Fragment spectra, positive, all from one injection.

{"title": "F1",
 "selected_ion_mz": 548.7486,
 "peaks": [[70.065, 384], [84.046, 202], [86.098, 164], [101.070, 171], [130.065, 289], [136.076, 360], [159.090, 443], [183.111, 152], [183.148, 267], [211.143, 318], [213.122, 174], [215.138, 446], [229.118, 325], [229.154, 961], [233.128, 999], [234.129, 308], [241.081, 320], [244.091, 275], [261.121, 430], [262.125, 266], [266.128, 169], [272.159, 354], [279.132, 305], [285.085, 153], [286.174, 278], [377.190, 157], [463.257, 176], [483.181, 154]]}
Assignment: Low-mass fragments fit 136.076 C8H10NO+, 130.065 C9H8N+, 101.070 C4H9N2O+, 70.065 C4H8N+. Often a marker: 136.076 (tyrosine immonium), 130.065 (indole methylene), 70.065 (proline immonium); isomers are possible. Retention 158 s.

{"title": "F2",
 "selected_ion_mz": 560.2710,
 "peaks": [[70.066, 59, "C4H8N+"], [104.053, 23], [120.080, 159, "C8H10N+"], [141.101, 235, "C7H13N2O+"], [169.096, 373, "C8H13N2O2+"], [170.099, 32], [185.091, 26], [217.133, 80, "C13H17N2O+"], [229.154, 190, "C11H21N2O3+"], [230.157, 31], [245.112, 999, "C10H17N2O5+"], [246.116, 134], [263.139, 31], [298.156, 36], [316.165, 95, "C17H22N3O3+"], [317.169, 20], [360.193, 55], [392.182, 96], [413.221, 22], [489.237, 30], [560.272, 139, "C27H38N5O8+ (precursor)"]]}
Assignment: [M+H]+ of C27H37N5O8; probably CC(N)C(=O)N1CCCC1C(=O)NC(Cc1ccccc1)C(=O)N1CCCC1C(=O)NC(CCC(=O)O)C(=O)O or a near isomer. Likely class: Polypeptides. Retention 159 s.
Ranked candidates for C27H37N5O8 [M+H]+: CC(N)C(=O)N1CCCC1C(=O)NC(Cc1ccccc1)C(=O)N1CCCC1C(=O)NC(CCC(=O)O)C(=O)O 77% | something else 23%

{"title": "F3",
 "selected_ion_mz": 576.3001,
 "peaks": [[70.066, 190], [110.072, 313, "C5H8N3+"], [120.081, 247, "C8H10N+"], [155.090, 113], [175.090, 110], [183.149, 495, "C10H19N2O+"], [211.143, 484, "C11H19N2O2+"], [217.119, 673], [223.156, 236, "C11H19N4O+"], [226.119, 109, "C10H16N3O3+"], [235.119, 270], [245.128, 203, "C14H17N2O2+"], [251.151, 387, "C12H19N4O2+"], [252.151, 118], [266.125, 383], [301.071, 163], [314.171, 999], [315.155, 172], [315.172, 136], [326.206, 171, "C16H28N3O4+"], [331.162, 222, "C13H23N4O6+"], [363.179, 291], [405.724, 172], [419.722, 211], [428.214, 392, "C18H30N5O7+"], [500.237, 115, "C21H34N5O9+ (C2H8N2O lost)"], [574.321, 110], [576.300, 140, "C23H42N7O10+ (precursor)"]]}
Assignment: Ion formula probably C23H42N7O10+. The call may need more than this one scan. Retention 161 s.

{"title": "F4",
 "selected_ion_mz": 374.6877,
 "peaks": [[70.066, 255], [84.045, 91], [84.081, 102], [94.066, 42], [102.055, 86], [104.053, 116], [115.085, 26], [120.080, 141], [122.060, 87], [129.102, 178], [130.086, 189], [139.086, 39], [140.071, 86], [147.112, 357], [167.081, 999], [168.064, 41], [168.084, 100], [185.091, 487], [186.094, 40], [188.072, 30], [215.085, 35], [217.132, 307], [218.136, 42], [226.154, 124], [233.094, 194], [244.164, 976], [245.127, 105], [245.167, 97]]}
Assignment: Low-mass fragments fit 120.080 C8H10N+, 102.055 C4H8NO2+, 84.081 C5H10N+, 84.045 C4H6NO+, 70.066 C4H8N+. Often a marker: 70.066 (proline immonium); isomers are possible. Retention 165 s.

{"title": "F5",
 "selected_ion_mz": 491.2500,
 "peaks": [[70.066, 280, "C4H8N+"], [72.081, 49, "C4H10N+"], [86.097, 30], [102.055, 33], [116.070, 55, "C5H10NO2+"], [120.080, 60, "C8H10N+"], [136.076, 390, "C8H10NO+"], [137.078, 26], [166.086, 74, "C9H12NO2+"], [183.148, 119, "C10H19N2O+"], [185.165, 28], [201.122, 159, "C9H17N2O3+"], [209.091, 39], [211.143, 115, "C11H19N2O2+"], [217.132, 27], [227.174, 31], [229.118, 68, "C10H17N2O4+"], [229.153, 963, "C11H21N2O3+"], [230.157, 118], [233.127, 117, "C13H17N2O2+"], [234.131, 30], [235.143, 172, "C13H19N2O2+"], [261.122, 81, "C14H17N2O3+"], [263.138, 999, "C14H19N2O3+"], [264.141, 157], [279.133, 117, "C14H19N2O4+"], [374.208, 39], [376.188, 28]]}
Assignment: [M+H]+ of C24H34N4O7; a weak lead is CCC(C)C(NC(=O)C(N)CC(=O)O)C(=O)N1CCCC1C(=O)NC(Cc1ccccc1)C(=O)O or something close to it. Retention 168 s.
Ranked candidates for C24H34N4O7 [M+H]+: CC(C)C(NC(=O)C(N)CCC(=O)O)C(=O)N1CCCC1C(=O)NC(Cc1ccccc1)C(=O)O (in silico) 10% | CCC(C)C(NC(=O)C(N)CC(=O)O)C(=O)N1CCCC1C(=O)NC(Cc1ccccc1)C(=O)O 5% | CC(C)C(N)C(=O)NC(CCC(=O)O)C(=O)N1CCCC1C(=O)NC(Cc1ccccc1)C(=O)O (in silico) 4% | something else 81%

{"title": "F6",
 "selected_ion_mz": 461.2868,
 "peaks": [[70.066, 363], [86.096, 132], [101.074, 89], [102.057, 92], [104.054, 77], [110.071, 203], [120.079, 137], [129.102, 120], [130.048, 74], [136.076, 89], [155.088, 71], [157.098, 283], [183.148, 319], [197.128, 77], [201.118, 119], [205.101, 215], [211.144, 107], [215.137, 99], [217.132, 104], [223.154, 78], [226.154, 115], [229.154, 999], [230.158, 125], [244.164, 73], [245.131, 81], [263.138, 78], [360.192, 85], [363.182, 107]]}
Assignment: Low-mass fragments fit 86.096 C5H12N+, 70.066 C4H8N+. Often a marker: 70.066 (proline immonium); isomers are possible. Retention 174 s.

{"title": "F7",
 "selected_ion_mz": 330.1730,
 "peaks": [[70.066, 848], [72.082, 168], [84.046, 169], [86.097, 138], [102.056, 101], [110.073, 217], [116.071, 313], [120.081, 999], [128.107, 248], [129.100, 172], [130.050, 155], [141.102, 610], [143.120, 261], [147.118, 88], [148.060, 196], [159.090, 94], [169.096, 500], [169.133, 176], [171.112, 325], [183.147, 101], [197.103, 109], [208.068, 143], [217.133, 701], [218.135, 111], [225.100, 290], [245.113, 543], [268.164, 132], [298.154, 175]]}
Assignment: Low-mass fragments fit 120.081 C8H10N+, 116.071 C5H10NO2+, 102.056 C4H8NO2+, 86.097 C5H12N+, 72.082 C4H10N+, 70.066 C4H8N+. Often a marker: 120.081 (phenylalanine immonium), 70.066 (proline immonium); isomers are possible. Retention 174 s.

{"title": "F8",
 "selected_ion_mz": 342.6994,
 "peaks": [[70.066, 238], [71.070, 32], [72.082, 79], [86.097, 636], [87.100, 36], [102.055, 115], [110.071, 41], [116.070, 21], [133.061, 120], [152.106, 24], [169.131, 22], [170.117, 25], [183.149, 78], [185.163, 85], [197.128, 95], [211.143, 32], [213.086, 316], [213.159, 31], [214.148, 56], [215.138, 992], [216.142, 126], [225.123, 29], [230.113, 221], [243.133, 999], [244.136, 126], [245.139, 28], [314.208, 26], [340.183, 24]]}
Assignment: Low-mass fragments fit 102.055 C4H8NO2+, 86.097 C5H12N+, 72.082 C4H10N+, 70.066 C4H8N+. Often a marker: 86.097 (leucine or isoleucine immonium), 70.066 (proline immonium); isomers are possible. Retention 174 s.

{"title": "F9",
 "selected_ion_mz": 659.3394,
 "peaks": [[70.067, 55], [120.080, 22], [143.118, 23], [169.096, 28], [171.112, 37], [217.132, 210, "C13H17N2O+"], [245.112, 999], [246.116, 118], [268.165, 85, "C13H22N3O3+"], [316.167, 21], [387.239, 42], [392.181, 59, "C19H26N3O6+"], [415.233, 41], [489.234, 183], [490.238, 60], [657.319, 25], [659.340, 46, "C32H47N6O9+ (precursor)"]]}
Assignment: [M+H]+ of C32H46N6O9; probably CC(NC(=O)C(N)C(C)C)C(=O)N1CCCC1C(=O)NC(Cc1ccccc1)C(=O)N1CCCC1C(=O)NC(CCC(=O)O)C(=O)O or a near isomer. Likely class: Carboxylic acids and derivatives. Retention 176 s.
Ranked candidates for C32H46N6O9 [M+H]+: CC(NC(=O)C(N)C(C)C)C(=O)N1CCCC1C(=O)NC(Cc1ccccc1)C(=O)N1CCCC1C(=O)NC(CCC(=O)O)C(=O)O 80% | something else 20%

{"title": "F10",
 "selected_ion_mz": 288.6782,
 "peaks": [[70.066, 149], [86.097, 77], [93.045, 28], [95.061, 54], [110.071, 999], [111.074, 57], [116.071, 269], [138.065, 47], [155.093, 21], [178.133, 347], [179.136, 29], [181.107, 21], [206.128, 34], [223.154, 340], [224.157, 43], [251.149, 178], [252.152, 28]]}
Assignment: Low-mass fragments fit 86.097 C5H12N+, 70.066 C4H8N+. Retention 176 s.

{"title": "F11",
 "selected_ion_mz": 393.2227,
 "peaks": [[70.066, 96, "C4H8N+"], [84.044, 35], [86.096, 124, "C5H12N+"], [100.112, 67, "C6H14N+"], [110.072, 30], [114.091, 133, "C6H12NO+"], [116.070, 22], [118.086, 28], [120.079, 42], [128.106, 999, "C7H14NO+"], [129.110, 91], [150.089, 27], [156.065, 57, "C7H10NO3+"], [160.096, 47, "C7H14NO3+"], [164.105, 28], [198.111, 23], [201.122, 25], [212.128, 65, "C11H18NO3+"], [216.119, 33], [227.173, 31], [230.138, 111, "C11H20NO4+"], [231.170, 93, "C11H23N2O3+"], [243.135, 23], [244.130, 40], [244.166, 27], [248.145, 27], [273.181, 222, "C13H25N2O4+"], [309.182, 92, "C16H25N2O4+ (CH8O4 lost)"]]}
Assignment: C17H33N2O8+; most likely C17H32N2O8 as [M+H]+. No structure assigned. Likely class: Carboxylic acids and derivatives. Retention 178 s.

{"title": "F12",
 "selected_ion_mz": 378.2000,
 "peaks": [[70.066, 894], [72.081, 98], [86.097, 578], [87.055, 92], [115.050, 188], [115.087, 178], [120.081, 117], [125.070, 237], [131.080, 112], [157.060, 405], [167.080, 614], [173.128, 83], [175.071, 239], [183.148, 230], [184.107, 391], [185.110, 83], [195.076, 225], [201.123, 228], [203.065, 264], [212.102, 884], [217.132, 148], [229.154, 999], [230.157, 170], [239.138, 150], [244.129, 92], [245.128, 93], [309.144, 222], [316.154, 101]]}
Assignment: Probably not a sample metabolite as such: magnesium adduct ion, MgC18H30N2O5+. Retention 180 s.

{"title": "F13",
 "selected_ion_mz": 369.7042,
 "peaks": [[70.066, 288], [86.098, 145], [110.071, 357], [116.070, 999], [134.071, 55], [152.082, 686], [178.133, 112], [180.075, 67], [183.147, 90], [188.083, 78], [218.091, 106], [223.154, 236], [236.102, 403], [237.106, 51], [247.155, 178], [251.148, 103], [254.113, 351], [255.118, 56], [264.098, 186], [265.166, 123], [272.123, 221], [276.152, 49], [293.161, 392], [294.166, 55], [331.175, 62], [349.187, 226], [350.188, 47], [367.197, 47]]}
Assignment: Low-mass fragments fit 116.070 C5H10NO2+, 70.066 C4H8N+. Often a marker: 70.066 (proline immonium); isomers are possible. Retention 182 s.

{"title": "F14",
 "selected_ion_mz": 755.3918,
 "peaks": [[70.066, 55, "C4H8N+"], [86.097, 59, "C5H12N+"], [167.080, 66, "C8H11N2O2+"], [184.107, 100, "C8H14N3O2+"], [195.076, 49, "C9H11N2O3+"], [212.102, 748, "C9H14N3O3+"], [213.106, 41], [217.132, 62], [227.102, 70], [229.154, 999, "C11H21N2O3+"], [230.157, 141], [245.127, 40], [268.166, 49, "C13H22N3O3+"], [309.152, 38], [316.151, 84], [326.172, 51], [343.197, 68], [344.181, 346], [345.184, 36], [354.168, 36], [413.203, 56], [423.223, 42], [440.250, 853], [441.253, 174], [527.245, 113], [588.303, 158], [738.366, 49, "C33H52N7O12+ (NH3 lost)"], [755.395, 137, "C33H55N8O12+ (precursor)"]]}
Assignment: C33H55N8O12+; most likely C33H54N8O12 as [M+H]+. No structure assigned. Retention 182 s.

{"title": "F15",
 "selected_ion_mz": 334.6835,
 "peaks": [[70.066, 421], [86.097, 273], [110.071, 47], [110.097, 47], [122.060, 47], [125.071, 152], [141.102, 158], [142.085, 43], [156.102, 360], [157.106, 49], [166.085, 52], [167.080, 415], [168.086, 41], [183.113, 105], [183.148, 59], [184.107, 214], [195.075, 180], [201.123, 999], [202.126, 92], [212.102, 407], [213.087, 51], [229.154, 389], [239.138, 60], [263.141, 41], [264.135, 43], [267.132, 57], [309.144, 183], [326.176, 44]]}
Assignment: Low-mass fragments fit 86.097 C5H12N+, 70.066 C4H8N+. Often a marker: 86.097 (leucine or isoleucine immonium), 70.066 (proline immonium); isomers are possible. Retention 184 s.

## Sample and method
Instrument: impact
Study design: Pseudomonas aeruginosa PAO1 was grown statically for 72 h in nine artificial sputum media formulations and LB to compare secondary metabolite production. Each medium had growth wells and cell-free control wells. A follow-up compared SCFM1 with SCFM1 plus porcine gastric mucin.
Time: 72 h
Setting: static 24-well plate, 37 C
Run type: medium control
Medium: LB
Dataset: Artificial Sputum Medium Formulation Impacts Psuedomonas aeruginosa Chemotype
